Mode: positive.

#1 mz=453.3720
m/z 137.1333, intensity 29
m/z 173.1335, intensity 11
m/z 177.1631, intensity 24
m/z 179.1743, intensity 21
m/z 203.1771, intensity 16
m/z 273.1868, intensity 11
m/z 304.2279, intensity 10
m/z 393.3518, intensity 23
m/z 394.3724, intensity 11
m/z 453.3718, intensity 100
Best ion formula, uncertain: C31H49O2+. Eluted at 8.8 min.

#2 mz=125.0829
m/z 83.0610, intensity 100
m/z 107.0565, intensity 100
Best ion formula, uncertain: C5H9N4+. May be an in-source fragment. (p = 0.77). Eluted at 9.1 min.
Peaks: 83.0610 C4H7N2+ loss of CH2N2

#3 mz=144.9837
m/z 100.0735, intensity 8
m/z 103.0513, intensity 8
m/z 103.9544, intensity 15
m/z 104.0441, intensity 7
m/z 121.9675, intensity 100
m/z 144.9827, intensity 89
Reads as inorganic or metal-containing ion. (p = 0.80). Eluted at 9.3 min.

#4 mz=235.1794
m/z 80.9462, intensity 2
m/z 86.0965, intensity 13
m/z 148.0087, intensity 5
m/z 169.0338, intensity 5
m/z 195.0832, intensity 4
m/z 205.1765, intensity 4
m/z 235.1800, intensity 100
Best ion formula, uncertain: C14H23N2O+. Eluted at 9.4 min.

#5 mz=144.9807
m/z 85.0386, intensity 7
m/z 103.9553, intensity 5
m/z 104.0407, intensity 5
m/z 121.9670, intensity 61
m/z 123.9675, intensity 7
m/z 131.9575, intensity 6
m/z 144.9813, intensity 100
Reads as inorganic or metal-containing ion. (p = 0.80). Eluted at 9.8 min.

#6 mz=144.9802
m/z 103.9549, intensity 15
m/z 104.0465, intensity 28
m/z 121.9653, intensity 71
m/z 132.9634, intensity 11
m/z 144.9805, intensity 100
Best ion formula, uncertain: C2H7ClO3P+. This scan alone may not settle the call. Much of the strong signal is not assigned to this ion. Eluted at 9.2 min.

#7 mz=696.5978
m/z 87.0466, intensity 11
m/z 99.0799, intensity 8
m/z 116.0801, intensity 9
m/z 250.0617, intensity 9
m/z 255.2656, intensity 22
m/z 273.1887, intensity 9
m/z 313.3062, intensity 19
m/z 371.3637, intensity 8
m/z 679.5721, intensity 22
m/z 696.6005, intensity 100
Neutral losses: NH3 to 679.5721. No confident formula. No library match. Eluted at 9.0 min.

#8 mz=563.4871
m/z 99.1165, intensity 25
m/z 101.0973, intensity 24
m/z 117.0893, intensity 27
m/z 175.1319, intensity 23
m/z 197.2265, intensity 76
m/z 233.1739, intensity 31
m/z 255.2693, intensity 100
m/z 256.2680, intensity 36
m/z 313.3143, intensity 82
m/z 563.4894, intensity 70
The ion is C32H67O7+. This scan alone may not settle the call. Eluted at 8.7 min.

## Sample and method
Source: Homo sapiens
MS platform: maXis
Preparation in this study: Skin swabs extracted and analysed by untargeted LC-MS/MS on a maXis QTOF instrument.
Clinical group: psoriasis
Material: skin swab
Data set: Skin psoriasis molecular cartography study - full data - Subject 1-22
